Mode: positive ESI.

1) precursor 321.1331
[105.0706, 999] (C8H9+)
[129.0551, 220] (C6H9O3+)
[111.0445, 153] (C6H7O2+)
[106.0738, 94]
[101.0605, 71] (C5H9O2+)
[263.1982, 56]
[171.0654, 44] (C8H11O4+)
[115.0758, 41] (C6H11O2+)
[285.1695, 39]
[143.0707, 36]
[115.0394, 35]
[71.0865, 29]
[83.0500, 29]
[73.0658, 26]
[197.0811, 19]
[155.0703, 19]
[143.0340, 19]
[87.0449, 19]
[67.0552, 16]
[130.0585, 15]
[135.0809, 14]
[117.0550, 11]
[112.0480, 10]
Assignment: C17H21O6+; most likely C17H20O6 as [M+H]+. No structure assigned. (p = 0.77). Retention time: 630 s.

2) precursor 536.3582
[355.2633, 999] (C24H35O2+)
[339.2686, 381] (C24H35O+)
[162.0764, 363] (C6H12NO4+)
[173.0964, 348] (C12H13O+)
[135.0808, 329] (C9H11O+)
[335.2372, 309]
[337.2525, 252]
[321.2580, 239]
[500.3390, 238] (C30H46NO5+ loss of 2 H2O)
[414.3017, 224] (C26H40NO3+)
[227.0833, 219]
[319.2428, 167]
[115.0759, 152] (C6H11O2+)
[396.2903, 144] (C23H40O5+•)
[340.2713, 132]
[227.1435, 115] (C16H19O+)
[353.2477, 108]
[101.0606, 105] (C5H9O2+)
[105.0703, 105] (C8H9+)
[76.0403, 104]
[143.0704, 102]
[412.2864, 97]
[209.1345, 96]
[161.1327, 95] (C12H17+)
[501.3401, 91]
[159.1170, 91] (C12H15+)
[213.1644, 89] (C16H21+)
[229.1593, 88] (C16H21O+)
[429.2981, 87]
[117.0553, 86] (C5H9O3+)
[279.1953, 86] (C17H27O3+)
[215.1799, 86] (C16H23+)
[211.1478, 86] (C16H19+)
[356.2640, 85]
[317.2267, 80]
[322.2614, 79]
Assignment: Ion formula probably C30H50NO7+. (p = 0.57). Retention time: 630 s.

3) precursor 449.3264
[339.2685, 999] (C24H35O+)
[433.2222, 918]
[321.2580, 819] (C24H33+)
[115.0758, 672] (C6H11O2+)
[431.3157, 641] (C27H43O4+ loss of H2O)
[135.0809, 568] (C9H11O+)
[287.1280, 351]
[227.0833, 347]
[101.0605, 337] (C5H9O2+)
[434.2252, 331]
[143.0707, 330]
[129.0551, 284] (C6H9O3+)
[340.2721, 262]
[209.1174, 261] (C12H17O3+)
[322.2616, 225]
[73.0658, 210] (C4H9O+)
[432.3185, 195]
[215.1796, 195] (C16H23+)
[135.1172, 175] (C10H15+)
[353.2480, 157] (C24H33O2+ loss of C3H12O3)
[105.0706, 156] (C8H9+)
[229.1600, 140] (C16H21O+)
[161.1326, 138] (C12H17+)
[149.1329, 134] (C11H17+)
[117.0551, 125] (C5H9O3+)
[211.1488, 118] (C16H19+)
[147.1172, 116] (C11H15+)
[109.1017, 114] (C8H13+)
[193.0864, 105] (C11H13O3+)
[213.1642, 105] (C16H21+)
[95.0863, 101] (C7H11+)
[389.1939, 100]
[161.0963, 99] (C11H13O+)
[414.3017, 97]
[121.1017, 96] (C9H13+)
[177.1277, 92] (C12H17O+)
Assignment: Ion formula probably C27H45O5+. Class: Steroids and steroid derivatives. (p = 0.79). Retention time: 629 s.

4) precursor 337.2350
[337.2350, 999] (precursor)
[105.0706, 250] (C8H9+)
[115.0758, 136] (C6H11O2+)
[129.0551, 82] (C6H9O3+)
[143.0707, 70]
[109.0653, 50] (C7H9O+)
[111.0445, 40] (C6H7O2+)
[73.0658, 34] (C4H9O+)
[101.0604, 33] (C5H9O2+)
[106.0738, 23]
[115.0371, 22]
[171.0650, 17] (C8H11O4+)
[141.0915, 17] (C8H13O2+)
[116.0793, 13]
[121.0288, 13] (C7H5O2+)
[81.0707, 9]
[69.0346, 9]
[117.0549, 9]
[95.0862, 9]
[69.0709, 8]
[97.1020, 7]
[121.1015, 7]
[129.0914, 6]
[67.0552, 6]
[71.0865, 6]
[319.2400, 6]
[130.0588, 6]
[109.1017, 6]
[315.1709, 5]
[87.0449, 5]
[83.0500, 5]
Assignment: Ion formula probably C15H33N2O6+. Another ion of the same compound would help confirm this. (p = 0.65). Retention time: 627 s.

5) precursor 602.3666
[542.3453, 999] (C30H49NNaO6+ loss of C2H4O2)
[602.3663, 890] (precursor)
[543.3489, 325]
[470.2874, 52]
[544.3521, 45]
[59.0503, 29]
[486.2312, 17]
[115.0756, 14]
[471.2899, 13]
[105.0701, 12]
[100.1126, 12]
[89.0604, 11]
Assignment: C32H53NNaO8+; most likely C32H53NO8 as [M+Na]+. No structure assigned. Another ion of the same compound would help confirm this. (p = 0.86). Retention time: 627 s.

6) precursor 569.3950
[175.1233, 999] (C11H15N2+)
[227.0835, 290] (C13H11N2O2+)
[117.0550, 208] (C5H9O3+)
[429.2999, 175] (C27H41O4+)
[261.2214, 149] (C18H29O+)
[176.1269, 115]
[337.2526, 93] (C24H33O+)
[243.2109, 67] (C18H27+)
[173.0964, 61] (C12H13O+)
[355.2628, 59] (C24H35O2+)
[149.1327, 58] (C11H17+)
[135.1173, 55] (C10H15+)
[81.0708, 51] (C6H9+)
[135.0808, 44] (C9H11O+)
[163.1483, 44] (C12H19+)
[95.0863, 44] (C7H11+)
[319.2425, 41] (C24H31+)
[430.3037, 38]
[107.0862, 38]
[121.1017, 37]
[335.2583, 37]
[67.0552, 33]
[173.1326, 30]
[262.2246, 29]
[377.2691, 28]
[57.0346, 28]
[93.0707, 27]
[228.0863, 27]
[161.1328, 26]
[147.1171, 26]
[109.1018, 25]
[356.2663, 24]
[159.1169, 23]
[209.1160, 22]
[105.0705, 22]
[187.1485, 20]
Assignment: Ion formula probably C34H53N2O5+. (p = 0.53). Retention time: 629 s.

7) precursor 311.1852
[237.1122, 999] (C13H17O4+ loss of C4H10O)
[209.1175, 924] (C12H17O3+)
[115.0758, 686] (C6H11O2+)
[209.1369, 223]
[105.0706, 181] (C8H9+)
[134.0968, 177]
[135.1004, 175]
[73.0658, 168] (C4H9O+)
[238.1156, 157]
[255.1227, 135] (C13H19O5+ loss of C4H8)
[210.1208, 127]
[208.1335, 106]
[57.0710, 80] (C4H9+)
[95.0863, 68] (C7H11+)
[225.0912, 68]
[117.0551, 63] (C5H9O3+)
[109.0653, 54] (C7H9O+)
[210.1395, 46]
[135.1163, 45]
[153.0544, 45] (C8H9O3+)
[181.0502, 43] (C9H9O4+)
[101.0604, 42] (C5H9O2+)
[116.0791, 42]
[177.1275, 42] (C12H17O+)
[121.1017, 42] (C9H13+)
[81.0708, 38]
[107.0861, 37]
[169.0474, 36]
[149.1331, 34]
[135.0812, 34]
[197.0791, 34]
[121.0651, 34]
[93.0705, 34]
[151.1120, 32]
[91.0551, 30]
[111.0444, 29]
Assignment: Ion formula probably C17H27O5+. (p = 0.74). Retention time: 629 s.

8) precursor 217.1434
[97.1020, 999] (C7H13+)
[101.0240, 124] (C4H5O3+)
[55.0554, 113] (C4H7+)
[98.1053, 87]
[69.0709, 77] (C5H9+)
[129.0551, 59] (C6H9O3+ loss of C5H12O)
[61.0295, 54] (C2H5O2+)
[117.0551, 36]
[115.1123, 28]
[101.0605, 26]
[73.0658, 26]
[173.1328, 23]
[86.0609, 22]
[185.0964, 21]
[159.1172, 19]
[57.0346, 19]
[158.1092, 18]
[99.0448, 18]
[87.0450, 15]
[111.0443, 15]
[131.0860, 14]
[71.0502, 14]
[103.0395, 13]
[53.0396, 13]
[145.0497, 12]
[157.1007, 11]
[115.0394, 11]
[145.1017, 11]
[175.1331, 11]
[119.0859, 11]
Assignment: C11H21O4+; most likely C11H20O4 as [M+H]+. No structure assigned. (p = 0.81). Retention time: 631 s.

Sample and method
Sample origin: Fusarium fujikuroi
MS platform: Q Exactive
Treatment: unconditioned medium control
Medium: high-nitrogen ICI medium (60 mM NH4NO3)
Material: culture extract
Data set: Fusarium
